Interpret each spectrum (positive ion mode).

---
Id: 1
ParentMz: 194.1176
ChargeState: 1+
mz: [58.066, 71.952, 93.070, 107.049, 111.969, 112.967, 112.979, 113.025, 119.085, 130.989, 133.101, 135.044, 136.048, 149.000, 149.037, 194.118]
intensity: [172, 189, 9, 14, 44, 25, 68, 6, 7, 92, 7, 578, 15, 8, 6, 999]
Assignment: Likely formula C11H16NO2 ([M]+, ion C11H16NO2+). RT 6.3 min.
Possible structures for C11H16NO2 [M]+ (probability): 48% (4-carboxyphenyl)methyl-trimethylazanium, C[N+](C)(C)Cc1ccc(C(=O)O)cc1 | 3% (3-carboxyphenyl)methyl-trimethylazanium, C[N+](C)(C)Cc1cccc(C(=O)O)c1 | 49% other
Annotated peaks: 58.066: C3H8N+ | 135.044: C8H7O2+ (loss of C3H9N) | 194.118: C11H16NO2+ (precursor)

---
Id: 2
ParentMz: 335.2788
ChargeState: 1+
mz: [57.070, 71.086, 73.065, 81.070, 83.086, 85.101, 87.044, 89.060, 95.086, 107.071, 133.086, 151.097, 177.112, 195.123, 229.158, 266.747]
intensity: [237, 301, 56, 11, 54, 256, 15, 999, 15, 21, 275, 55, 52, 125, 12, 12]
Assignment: [M+H]+ of C18H38O5; a weak lead is 2-[2-[2-(2-decoxyethoxy)ethoxy]ethoxy]ethanol, CCCCCCCCCCOCCOCCOCCOCCO or something close to it. Class: Organooxygen compounds. RT 6.3 min.
Possible structures for C18H38O5 [M+H]+ (probability): 70% 2-[2-[2-(2-decoxyethoxy)ethoxy]ethoxy]ethanol, CCCCCCCCCCOCCOCCOCCOCCO | 30% other
Annotated peaks: 57.070: C4H9+ | 71.086: C5H11+ | 73.065: C4H9O+ | 83.086: C6H11+ | 85.101: C6H13+ | 151.097: C6H15O4+ | 195.123: C8H19O5+

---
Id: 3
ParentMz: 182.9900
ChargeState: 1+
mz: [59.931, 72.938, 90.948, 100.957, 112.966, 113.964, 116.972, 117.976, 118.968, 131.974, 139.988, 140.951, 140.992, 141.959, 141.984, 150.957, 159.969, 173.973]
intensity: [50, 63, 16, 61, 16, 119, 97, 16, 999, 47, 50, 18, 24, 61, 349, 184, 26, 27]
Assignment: Likely inorganic or metal-containing ion. RT 6.5 min.

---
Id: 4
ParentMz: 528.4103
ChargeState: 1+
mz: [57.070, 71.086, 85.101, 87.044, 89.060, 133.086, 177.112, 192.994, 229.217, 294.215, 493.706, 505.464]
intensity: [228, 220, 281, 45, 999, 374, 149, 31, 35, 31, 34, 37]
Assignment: Likely CCCCCCCCCCOCCOCCOCCOCCOCCOCCOCCOCCO or a close isomer (C26H54O9, [M+NH4]+). Class: Organooxygen compounds. RT 6.3 min.
Possible structures for C26H54O9 [M+NH4]+ (probability): 70% CCCCCCCCCCOCCOCCOCCOCCOCCOCCOCCOCCO | 30% other
Annotated peaks: 57.070: C4H9+ | 71.086: C5H11+ | 85.101: C6H13+ | 87.044: C4H7O2+ | 89.060: C4H9O2+ | 133.086: C6H13O3+ | 177.112: C8H17O4+

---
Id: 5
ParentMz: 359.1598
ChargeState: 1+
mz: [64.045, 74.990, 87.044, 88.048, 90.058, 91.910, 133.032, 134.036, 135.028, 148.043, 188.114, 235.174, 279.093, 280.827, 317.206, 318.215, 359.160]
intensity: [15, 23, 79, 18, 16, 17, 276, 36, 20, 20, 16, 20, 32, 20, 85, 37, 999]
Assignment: Best ion formula, uncertain: C18H20N6NaO+. Another ion of the same compound would help confirm this. RT 6.1 min.

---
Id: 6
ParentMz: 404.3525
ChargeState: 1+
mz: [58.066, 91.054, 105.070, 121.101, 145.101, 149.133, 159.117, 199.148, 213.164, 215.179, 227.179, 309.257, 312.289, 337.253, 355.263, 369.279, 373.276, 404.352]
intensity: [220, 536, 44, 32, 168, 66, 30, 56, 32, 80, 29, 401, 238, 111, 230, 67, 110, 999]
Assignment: Best ion formula, uncertain: C26H46NO2+. RT 6.4 min.
Annotated peaks: 58.066: C3H8N+ | 91.054: C7H7+ | 105.070: C8H9+ | 121.101: C9H13+ | 145.101: C11H13+ | 149.133: C11H17+ | 159.117: C12H15+ | 199.148: C15H19+ | 213.164: C16H21+ | 215.179: C16H23+ | 309.257: C23H33+ (loss of C3H13NO2) | 312.289: C19H38NO2+ (loss of C7H8) | 404.352: C26H46NO2+ (precursor)

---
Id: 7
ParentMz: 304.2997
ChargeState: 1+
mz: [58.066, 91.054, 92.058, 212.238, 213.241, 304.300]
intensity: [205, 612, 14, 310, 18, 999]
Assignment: Likely Benzododecinium, CCCCCCCCCCCC[N+](C)(C)Cc1ccccc1 or a close isomer (C21H38N, [M]+). Class: Benzene and substituted derivatives. RT 6.1 min.
Possible structures for C21H38N [M]+ (probability): 82% Benzododecinium, CCCCCCCCCCCC[N+](C)(C)Cc1ccccc1 | 18% other
Annotated peaks: 58.066: C3H8N+ | 91.054: C7H7+ | 212.238: C14H30N+ (loss of C7H8) | 304.300: C21H38N+ (precursor)

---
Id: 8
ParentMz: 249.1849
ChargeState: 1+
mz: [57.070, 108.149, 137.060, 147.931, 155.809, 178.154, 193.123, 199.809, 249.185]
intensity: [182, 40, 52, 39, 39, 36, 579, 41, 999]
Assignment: [M+H]+ of C16H24O2, probably 3',5'-Bis(tert-butyl)-4'-hydroxyacetophenone, CC(=O)c1cc(C(C)(C)C)c(O)c(C(C)(C)C)c1. RT 6.4 min.
Possible structures for C16H24O2 [M+H]+ (probability): 75% 3',5'-Bis(tert-butyl)-4'-hydroxyacetophenone, CC(=O)c1cc(C(C)(C)C)c(O)c(C(C)(C)C)c1 | 3% 1-(3,5-ditert-butyl-2-hydroxyphenyl)ethanone, CC(=O)c1cc(C(C)(C)C)cc(C(C)(C)C)c1O | 3% 7-tert-butyl-2,2,8-trimethyl-3,4-dihydrochromen-6-ol, Cc1c2c(cc(O)c1C(C)(C)C)CCC(C)(C)O2 | 19% other
Annotated peaks: 57.070: C4H9+ (piece *C(C)(C)C) | 137.060: C8H9O2+ | 193.123: C12H17O2+ (piece *c1cc(C(C)=O)cc(C(C)(C)C)c1O) | 249.185: C16H25O2+ (precursor)

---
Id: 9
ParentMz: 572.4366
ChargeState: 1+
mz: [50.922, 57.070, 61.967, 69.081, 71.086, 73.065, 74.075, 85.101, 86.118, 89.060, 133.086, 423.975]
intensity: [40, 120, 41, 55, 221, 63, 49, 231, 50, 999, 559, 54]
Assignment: [M+NH4]+ of C28H58O10; a weak lead is CCCCCCCCCCOCCOCCOCCOCCOCCOCCOCCOCCOCCO or something close to it. Class: Organooxygen compounds. RT 6.3 min.
Possible structures for C28H58O10 [M+NH4]+ (probability): 51% CCCCCCCCCCOCCOCCOCCOCCOCCOCCOCCOCCOCCO | 4% CC(C)CCCCCCCOCCOCCOCCOCCOCCOCCOCCOCCOCCO | 45% other
Annotated peaks: 57.070: C4H9+ | 71.086: C5H11+ | 73.065: C4H9O+ | 85.101: C6H13+ | 89.060: C4H9O2+ | 133.086: C6H13O3+

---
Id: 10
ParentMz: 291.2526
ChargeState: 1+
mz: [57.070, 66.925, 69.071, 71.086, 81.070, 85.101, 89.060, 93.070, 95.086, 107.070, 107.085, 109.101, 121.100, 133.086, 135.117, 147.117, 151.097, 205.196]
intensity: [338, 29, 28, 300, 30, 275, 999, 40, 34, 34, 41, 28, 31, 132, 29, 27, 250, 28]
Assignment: Likely 2-[2-(2-decoxyethoxy)ethoxy]ethanol, CCCCCCCCCCOCCOCCOCCO or a close isomer (C16H34O4, [M+H]+). Class: Organooxygen compounds. RT 6.3 min.
Possible structures for C16H34O4 [M+H]+ (probability): 72% 2-[2-(2-decoxyethoxy)ethoxy]ethanol, CCCCCCCCCCOCCOCCOCCO | 28% other
Annotated peaks: 57.070: C4H9+ | 71.086: C5H11+ | 85.101: C6H13+ | 93.070: C7H9+ | 107.085: C8H11+ | 151.097: C6H15O4+

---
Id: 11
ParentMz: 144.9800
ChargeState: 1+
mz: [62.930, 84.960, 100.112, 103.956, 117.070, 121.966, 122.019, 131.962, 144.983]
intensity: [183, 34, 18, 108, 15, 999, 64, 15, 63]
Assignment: Likely inorganic or metal-containing ion. RT 6.5 min.

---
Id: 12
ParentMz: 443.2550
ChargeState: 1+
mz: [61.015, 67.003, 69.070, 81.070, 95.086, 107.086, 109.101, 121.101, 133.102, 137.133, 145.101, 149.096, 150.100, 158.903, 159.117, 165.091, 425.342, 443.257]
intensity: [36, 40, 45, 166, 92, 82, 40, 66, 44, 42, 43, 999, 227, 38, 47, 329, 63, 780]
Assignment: Small ions: 149.096 C10H13O+, 121.101 C9H13+, 107.086 C8H11+, 95.086 C7H11+, 81.070 C6H9+. Formula candidates: C25H35N2O5+, score 0.26. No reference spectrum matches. RT 6.4 min.

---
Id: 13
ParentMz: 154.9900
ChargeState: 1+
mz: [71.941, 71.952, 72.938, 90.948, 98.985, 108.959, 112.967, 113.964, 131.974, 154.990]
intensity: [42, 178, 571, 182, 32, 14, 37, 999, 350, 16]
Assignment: Likely inorganic or metal-containing ion. RT 6.2 min.

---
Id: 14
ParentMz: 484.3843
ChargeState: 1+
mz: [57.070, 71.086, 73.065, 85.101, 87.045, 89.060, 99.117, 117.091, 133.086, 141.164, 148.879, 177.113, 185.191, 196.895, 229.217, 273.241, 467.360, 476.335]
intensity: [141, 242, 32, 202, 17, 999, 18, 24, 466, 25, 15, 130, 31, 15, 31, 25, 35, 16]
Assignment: [M+NH4]+ of C24H50O8; a weak lead is CCCCCCCCCCOCCOCCOCCOCCOCCOCCOCCO or something close to it. Class: Organooxygen compounds. RT 6.3 min.
Possible structures for C24H50O8 [M+NH4]+ (probability): 67% CCCCCCCCCCOCCOCCOCCOCCOCCOCCOCCO | 33% other
Annotated peaks: 57.070: C4H9+ | 71.086: C5H11+ | 85.101: C6H13+ | 89.060: C4H9O2+ | 133.086: C6H13O3+ | 177.113: C8H17O4+

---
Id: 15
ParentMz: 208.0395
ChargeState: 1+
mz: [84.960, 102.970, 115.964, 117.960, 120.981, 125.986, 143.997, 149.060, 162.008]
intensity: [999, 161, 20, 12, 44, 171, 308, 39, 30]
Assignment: Reads as calcium adduct ion (CaC7H10N3O2+). RT 6.2 min.

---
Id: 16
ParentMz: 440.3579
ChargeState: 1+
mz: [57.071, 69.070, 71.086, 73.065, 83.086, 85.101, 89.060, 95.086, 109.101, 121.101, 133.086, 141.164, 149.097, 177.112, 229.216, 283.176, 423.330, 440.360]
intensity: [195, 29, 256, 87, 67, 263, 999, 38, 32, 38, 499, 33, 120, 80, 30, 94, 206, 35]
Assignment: [M+NH4]+ of C22H46O7; a weak lead is CCCCCCCCCCOCCOCCOCCOCCOCCOCCO or something close to it. Class: Organooxygen compounds. RT 6.3 min.
Possible structures for C22H46O7 [M+NH4]+ (probability): 63% CCCCCCCCCCOCCOCCOCCOCCOCCOCCO | 6% CC(C)CCCCCCCOCCOCCOCCOCCOCCOCCO | 31% other
Annotated peaks: 57.071: C4H9+ | 71.086: C5H11+ | 73.065: C4H9O+ | 83.086: C6H11+ | 85.101: C6H13+ | 89.060: C4H9O2+ | 133.086: C6H13O3+ | 149.097: C10H13O+ | 177.112: C8H17O4+ | 283.176: C12H27O7+ | 440.360: C22H50NO7+ (precursor)

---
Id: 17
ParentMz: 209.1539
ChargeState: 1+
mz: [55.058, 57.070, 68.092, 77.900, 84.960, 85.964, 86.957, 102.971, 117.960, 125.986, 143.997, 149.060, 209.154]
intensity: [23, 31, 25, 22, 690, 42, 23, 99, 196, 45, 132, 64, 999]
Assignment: Ion formula C13H21O2+; adduct and structure open. A better scan would help confirm this. Much of the strong signal is not assigned to this ion. RT 6.3 min.

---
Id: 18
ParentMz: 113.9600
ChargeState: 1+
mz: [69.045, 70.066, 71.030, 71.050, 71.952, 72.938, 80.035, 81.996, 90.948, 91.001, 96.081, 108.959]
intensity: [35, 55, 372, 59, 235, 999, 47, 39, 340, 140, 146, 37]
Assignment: No formula scored well. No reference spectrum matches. RT 6.2 min.

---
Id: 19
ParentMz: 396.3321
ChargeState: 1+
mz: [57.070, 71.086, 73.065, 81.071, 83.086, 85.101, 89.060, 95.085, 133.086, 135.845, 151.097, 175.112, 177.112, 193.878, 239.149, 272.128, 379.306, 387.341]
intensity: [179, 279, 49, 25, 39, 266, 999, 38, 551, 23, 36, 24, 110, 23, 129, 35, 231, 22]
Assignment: [M+NH4]+ of C20H42O6; a weak lead is 2-[2-[2-[2-(2-decoxyethoxy)ethoxy]ethoxy]ethoxy]ethanol, CCCCCCCCCCOCCOCCOCCOCCOCCO or something close to it. Class: Organooxygen compounds. RT 6.3 min.
Possible structures for C20H42O6 [M+NH4]+ (probability): 52% 2-[2-[2-[2-(2-decoxyethoxy)ethoxy]ethoxy]ethoxy]ethanol, CCCCCCCCCCOCCOCCOCCOCCOCCO | 6% CCCCC(C)CCCCOCCOCCOCCOCCOCCO | 5% CCCCCCC(C)CCOCCOCCOCCOCCOCCO | 4% CC(C)CCCCCCCOCCOCCOCCOCCOCCO | 4% CCCCCC(C)CCCOCCOCCOCCOCCOCCO | 29% other
Annotated peaks: 57.070: C4H9+ | 71.086: C5H11+ | 73.065: C4H9O+ | 85.101: C6H13+ | 89.060: C4H9O2+ | 133.086: C6H13O3+ | 177.112: C8H17O4+ | 239.149: C10H23O6+ | 379.306: C20H43O6+ (loss of NH3)

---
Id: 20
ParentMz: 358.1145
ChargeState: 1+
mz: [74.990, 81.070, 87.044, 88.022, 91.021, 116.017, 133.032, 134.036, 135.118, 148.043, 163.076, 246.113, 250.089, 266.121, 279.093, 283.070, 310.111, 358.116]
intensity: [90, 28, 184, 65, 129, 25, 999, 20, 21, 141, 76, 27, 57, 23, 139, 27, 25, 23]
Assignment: Best ion formula, uncertain: C16H24NO4S2+. RT 6.1 min.
Annotated peaks: 74.990: C2H3OS+ | 87.044: C4H7O2+ | 88.022: C3H6NS+ | 91.021: C3H7OS+ | 133.032: C5H9O2S+ | 148.043: C5H10NO2S+ | 163.076: C10H11O2+ | 250.089: C13H16NO2S+ | 279.093: C14H17NO3S+• | 358.116: C16H24NO4S2+ (precursor)

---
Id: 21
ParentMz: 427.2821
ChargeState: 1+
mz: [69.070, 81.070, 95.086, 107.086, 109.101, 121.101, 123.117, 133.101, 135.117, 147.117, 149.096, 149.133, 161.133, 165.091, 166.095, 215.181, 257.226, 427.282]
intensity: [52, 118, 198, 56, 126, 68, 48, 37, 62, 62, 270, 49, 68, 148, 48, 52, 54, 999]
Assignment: Likely methyl (3alpha)-3-hydroxy-12-oxocholan-24-oate, COC(=O)CCC(C)C1CCC2C3CCC4CC(O)CCC4(C)C3CC(=O)C12C or a close isomer (C25H40O4, [M+Na]+). Class: Steroids and steroid derivatives. Another ion of the same compound would help confirm this. RT 6.5 min.
Annotated peaks: 69.070: C5H9+ | 81.070: C6H9+ | 95.086: C7H11+ | 107.086: C8H11+ | 109.101: C8H13+ | 121.101: C9H13+ | 123.117: C9H15+ | 133.101: C10H13+ | 135.117: C10H15+ | 147.117: C11H15+ | 149.096: C10H13O+ | 149.133: C11H17+ | 161.133: C12H17+ | 165.091: C10H13O2+ | 215.181: C16H23+ | 257.226: C19H29+ | 427.282: C25H40NaO4+ (precursor)

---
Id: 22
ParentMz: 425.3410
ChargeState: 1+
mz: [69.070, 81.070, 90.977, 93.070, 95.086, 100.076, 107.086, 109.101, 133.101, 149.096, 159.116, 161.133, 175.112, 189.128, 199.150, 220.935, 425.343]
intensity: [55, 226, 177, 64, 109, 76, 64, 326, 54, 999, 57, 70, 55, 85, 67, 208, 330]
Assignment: Likely formula C29H44O2 ([M+H]+, ion C29H45O2+). Class: Prenol lipids. RT 6.1 min.
Possible structures for C29H44O2 [M+H]+ (probability): 50% alpha-Tocotrienol, CC(C)=CCCC(C)=CCCC(C)=CCCC1(C)CCc2c(C)c(O)c(C)c(C)c2O1 | 4% CC(=CCCC(C)=CCCC(C)=CCCC1(C)CCc2c(C)cc(C)c(C)c2O1)CO (in silico) | 46% other
Annotated peaks: 69.070: C5H9+ | 81.070: C6H9+ | 93.070: C7H9+ | 95.086: C7H11+ | 107.086: C8H11+ | 109.101: C8H13+ | 133.101: C10H13+ | 149.096: C10H13O+ | 161.133: C12H17+ | 175.112: C12H15O+ | 189.128: C13H17O+ | 425.343: C29H45O2+ (precursor)

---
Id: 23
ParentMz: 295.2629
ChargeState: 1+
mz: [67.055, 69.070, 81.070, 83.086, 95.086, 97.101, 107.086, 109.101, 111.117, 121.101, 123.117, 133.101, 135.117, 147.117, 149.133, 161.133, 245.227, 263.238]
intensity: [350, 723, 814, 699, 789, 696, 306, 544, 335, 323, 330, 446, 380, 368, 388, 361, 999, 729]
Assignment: A weak lead: FA 18:1;O methyl ester, C19H36O3, [M+H-H2O]+. RT 6.3 min.
Annotated peaks: 67.055: C5H7+ | 69.070: C5H9+ | 81.070: C6H9+ | 83.086: C6H11+ | 95.086: C7H11+ | 97.101: C7H13+ | 107.086: C8H11+ | 109.101: C8H13+ | 111.117: C8H15+ | 121.101: C9H13+ | 123.117: C9H15+ | 133.101: C10H13+ | 135.117: C10H15+ | 147.117: C11H15+ | 149.133: C11H17+ | 161.133: C12H17+ | 245.227: C18H29+ (loss of CH6O2) | 263.238: C18H31O+ (loss of CH4O)

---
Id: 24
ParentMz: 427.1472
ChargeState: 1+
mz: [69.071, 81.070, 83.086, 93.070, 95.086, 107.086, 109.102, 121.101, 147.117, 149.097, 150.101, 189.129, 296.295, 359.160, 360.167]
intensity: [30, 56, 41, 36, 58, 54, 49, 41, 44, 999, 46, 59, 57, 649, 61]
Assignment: Small ions: 149.097 C10H13O+, 107.086 C8H11+, 81.070 C6H9+. No formula scored well. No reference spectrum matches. RT 6.1 min.

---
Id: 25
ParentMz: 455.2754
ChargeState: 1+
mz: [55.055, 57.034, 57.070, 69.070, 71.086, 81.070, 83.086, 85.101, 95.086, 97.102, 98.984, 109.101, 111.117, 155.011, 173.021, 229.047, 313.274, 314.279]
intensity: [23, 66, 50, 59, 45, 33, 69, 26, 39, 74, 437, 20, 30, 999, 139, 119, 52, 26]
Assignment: A weak lead: LPG O-15:1, C21H43O8P, [M+H]+. RT 6.2 min.
Annotated peaks: 57.034: C3H5O+ | 57.070: C4H9+ | 69.070: C5H9+ | 71.086: C5H11+ | 83.086: C6H11+ | 97.102: C7H13+ | 98.984: H4O4P+ | 155.011: C3H8O5P+ | 173.021: C3H10O6P+ | 229.047: C6H14O7P+ | 313.274: C19H37O3+

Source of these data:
Sample origin: Rattus norvegicus
Mass spectrometer: Q Exactive
Preparation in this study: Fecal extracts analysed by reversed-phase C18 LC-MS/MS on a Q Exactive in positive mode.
Material: feces
Setting: normal light-dark cycle
Treatment: prebiotic diet
Dataset: ONR Primary - Rat - fecal
Tags: ONR, Stool, metabolomics, sleep, GNPS
